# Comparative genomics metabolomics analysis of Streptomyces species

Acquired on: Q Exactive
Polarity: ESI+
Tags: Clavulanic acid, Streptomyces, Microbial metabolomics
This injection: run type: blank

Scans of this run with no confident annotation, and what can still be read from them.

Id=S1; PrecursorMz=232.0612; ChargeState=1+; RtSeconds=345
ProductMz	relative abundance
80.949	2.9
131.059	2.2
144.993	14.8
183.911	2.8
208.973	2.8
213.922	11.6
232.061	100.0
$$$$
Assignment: The ion is C7H15NNaO4S+. This scan alone may not settle the call.

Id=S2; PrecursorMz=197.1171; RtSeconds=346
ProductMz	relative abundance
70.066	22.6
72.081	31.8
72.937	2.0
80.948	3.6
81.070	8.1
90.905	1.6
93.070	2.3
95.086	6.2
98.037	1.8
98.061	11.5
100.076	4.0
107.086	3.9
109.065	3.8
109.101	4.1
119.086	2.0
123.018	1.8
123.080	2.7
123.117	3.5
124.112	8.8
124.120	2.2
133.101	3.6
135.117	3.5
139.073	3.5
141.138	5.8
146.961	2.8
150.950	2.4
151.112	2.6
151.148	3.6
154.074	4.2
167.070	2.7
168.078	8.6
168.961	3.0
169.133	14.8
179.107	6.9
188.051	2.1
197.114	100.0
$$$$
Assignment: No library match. No confident formula. Losses from the precursor: H2O to 179.107, CH2O2 + H2O to 133.101, C2H2O3 to 123.117. Low-mass fragments fit 151.112 C10H15O+, 135.117 C10H15+, 133.101 C10H13+, 124.112 C8H14N+, 123.117 C9H15+, 119.086 C9H11+, 109.101 C8H13+, 109.065 C7H9O+, 107.086 C8H11+, 95.086 C7H11+, 93.070 C7H9+, 81.070 C6H9+, 72.081 C4H10N+.

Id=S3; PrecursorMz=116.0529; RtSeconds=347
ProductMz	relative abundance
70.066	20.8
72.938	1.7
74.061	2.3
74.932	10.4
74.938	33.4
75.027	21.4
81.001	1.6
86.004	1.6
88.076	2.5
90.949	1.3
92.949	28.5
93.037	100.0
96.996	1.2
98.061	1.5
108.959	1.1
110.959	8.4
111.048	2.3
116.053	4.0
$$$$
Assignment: Tentative composition C5H10NS+. The call may need more than this one scan. Much of the strong signal is not assigned to this ion.

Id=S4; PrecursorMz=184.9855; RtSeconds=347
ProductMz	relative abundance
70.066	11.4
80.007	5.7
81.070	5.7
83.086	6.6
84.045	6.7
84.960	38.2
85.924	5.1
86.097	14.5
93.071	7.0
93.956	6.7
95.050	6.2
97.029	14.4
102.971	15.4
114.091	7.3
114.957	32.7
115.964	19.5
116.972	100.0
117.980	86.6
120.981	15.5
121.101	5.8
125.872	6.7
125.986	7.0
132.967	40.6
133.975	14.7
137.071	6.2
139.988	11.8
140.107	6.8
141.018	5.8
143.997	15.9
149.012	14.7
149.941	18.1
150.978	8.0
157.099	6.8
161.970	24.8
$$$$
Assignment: Reads as inorganic or metal-containing ion.

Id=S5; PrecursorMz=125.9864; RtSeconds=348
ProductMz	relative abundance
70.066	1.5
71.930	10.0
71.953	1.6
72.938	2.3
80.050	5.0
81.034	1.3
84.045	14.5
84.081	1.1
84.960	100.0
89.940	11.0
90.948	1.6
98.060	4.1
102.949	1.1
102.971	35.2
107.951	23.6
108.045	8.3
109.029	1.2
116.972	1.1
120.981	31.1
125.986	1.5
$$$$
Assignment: Likely calcium adduct ion: CaC3H4NO2+.

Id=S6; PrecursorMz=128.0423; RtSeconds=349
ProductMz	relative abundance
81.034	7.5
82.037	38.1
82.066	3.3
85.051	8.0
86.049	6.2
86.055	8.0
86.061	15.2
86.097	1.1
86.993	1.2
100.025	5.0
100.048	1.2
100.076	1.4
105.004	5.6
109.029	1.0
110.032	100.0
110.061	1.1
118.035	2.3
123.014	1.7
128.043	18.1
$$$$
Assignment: The ion is C6H7O3+. The selected precursor is its M+1 isotope peak.

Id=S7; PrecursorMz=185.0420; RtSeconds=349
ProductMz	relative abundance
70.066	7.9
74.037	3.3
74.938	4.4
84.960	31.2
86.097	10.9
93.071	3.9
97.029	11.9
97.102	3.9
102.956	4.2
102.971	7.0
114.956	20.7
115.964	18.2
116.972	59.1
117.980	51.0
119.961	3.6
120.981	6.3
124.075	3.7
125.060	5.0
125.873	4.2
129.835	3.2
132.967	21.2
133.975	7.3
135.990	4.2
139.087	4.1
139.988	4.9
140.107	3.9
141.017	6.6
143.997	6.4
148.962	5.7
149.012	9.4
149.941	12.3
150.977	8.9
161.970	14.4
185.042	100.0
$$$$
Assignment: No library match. No confident formula.

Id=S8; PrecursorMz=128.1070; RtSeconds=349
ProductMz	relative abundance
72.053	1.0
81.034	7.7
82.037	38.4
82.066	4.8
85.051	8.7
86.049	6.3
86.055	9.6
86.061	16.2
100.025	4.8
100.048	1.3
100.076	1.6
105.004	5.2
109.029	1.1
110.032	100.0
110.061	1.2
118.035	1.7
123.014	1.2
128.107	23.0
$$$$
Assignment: Tentative composition C7H14NO+.

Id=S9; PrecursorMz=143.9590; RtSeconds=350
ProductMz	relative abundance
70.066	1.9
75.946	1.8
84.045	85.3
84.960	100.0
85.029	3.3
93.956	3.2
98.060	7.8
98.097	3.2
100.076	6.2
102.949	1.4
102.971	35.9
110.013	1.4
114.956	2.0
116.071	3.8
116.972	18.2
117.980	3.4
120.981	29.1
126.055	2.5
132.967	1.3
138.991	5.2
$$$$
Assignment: Reads as inorganic or metal-containing ion. This scan alone may not settle the call.

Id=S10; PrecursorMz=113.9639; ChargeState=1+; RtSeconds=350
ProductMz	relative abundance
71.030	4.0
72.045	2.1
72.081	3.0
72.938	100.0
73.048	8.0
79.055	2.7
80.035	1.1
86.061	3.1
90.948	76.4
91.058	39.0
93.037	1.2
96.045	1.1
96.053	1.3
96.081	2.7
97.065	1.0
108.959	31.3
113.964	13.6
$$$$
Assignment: Likely iron adduct ion: FeC2H4NO+.

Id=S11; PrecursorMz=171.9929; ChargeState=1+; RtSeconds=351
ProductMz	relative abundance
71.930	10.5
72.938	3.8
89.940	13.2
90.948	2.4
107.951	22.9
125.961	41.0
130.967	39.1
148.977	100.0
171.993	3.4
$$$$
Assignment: Reads as inorganic or metal-containing ion.

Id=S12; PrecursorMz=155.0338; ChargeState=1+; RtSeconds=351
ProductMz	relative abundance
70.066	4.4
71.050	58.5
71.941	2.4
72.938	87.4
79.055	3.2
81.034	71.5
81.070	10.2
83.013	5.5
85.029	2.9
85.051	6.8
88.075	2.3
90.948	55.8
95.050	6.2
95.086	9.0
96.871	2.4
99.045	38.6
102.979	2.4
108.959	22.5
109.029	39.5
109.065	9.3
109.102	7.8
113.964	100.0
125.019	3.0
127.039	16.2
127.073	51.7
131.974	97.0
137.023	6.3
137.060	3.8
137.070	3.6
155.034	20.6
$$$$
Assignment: The ion is C7H7O4+. This scan alone may not settle the call. Much of the strong signal is not assigned to this ion.

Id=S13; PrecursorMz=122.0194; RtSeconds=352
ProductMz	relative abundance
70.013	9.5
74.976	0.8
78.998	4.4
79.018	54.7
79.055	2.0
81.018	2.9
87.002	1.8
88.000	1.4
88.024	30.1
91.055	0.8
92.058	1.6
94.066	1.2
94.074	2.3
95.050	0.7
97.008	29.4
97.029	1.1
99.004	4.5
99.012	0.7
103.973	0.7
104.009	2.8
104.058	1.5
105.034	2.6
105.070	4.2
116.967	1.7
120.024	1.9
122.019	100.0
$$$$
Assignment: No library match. No confident formula.

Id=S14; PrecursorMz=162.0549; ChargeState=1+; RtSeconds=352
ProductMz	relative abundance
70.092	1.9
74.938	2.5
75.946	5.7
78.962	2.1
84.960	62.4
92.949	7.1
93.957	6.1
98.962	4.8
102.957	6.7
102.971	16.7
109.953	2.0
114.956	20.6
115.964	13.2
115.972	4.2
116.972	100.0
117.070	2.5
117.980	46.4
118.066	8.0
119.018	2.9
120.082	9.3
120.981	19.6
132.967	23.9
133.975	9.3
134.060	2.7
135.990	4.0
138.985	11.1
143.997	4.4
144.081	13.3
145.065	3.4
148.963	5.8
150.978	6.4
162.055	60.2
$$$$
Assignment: Tentative composition C9H8NO2+. Much of the strong signal is not assigned to this ion.

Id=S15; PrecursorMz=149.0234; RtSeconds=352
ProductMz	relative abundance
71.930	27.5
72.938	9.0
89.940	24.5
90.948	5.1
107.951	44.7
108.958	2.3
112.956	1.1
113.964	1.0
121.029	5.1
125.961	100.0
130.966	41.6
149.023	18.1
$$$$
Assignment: Reads as inorganic or metal-containing ion.

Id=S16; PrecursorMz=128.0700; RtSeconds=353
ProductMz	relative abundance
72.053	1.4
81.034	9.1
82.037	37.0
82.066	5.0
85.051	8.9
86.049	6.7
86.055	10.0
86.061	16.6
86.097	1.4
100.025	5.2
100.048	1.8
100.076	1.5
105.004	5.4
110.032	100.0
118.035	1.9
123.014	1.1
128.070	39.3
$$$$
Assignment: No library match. No confident formula. Losses from the precursor: C2H2O to 86.061. Low-mass fragments fit 86.061 C4H8NO+, 81.034 C5H5O+.
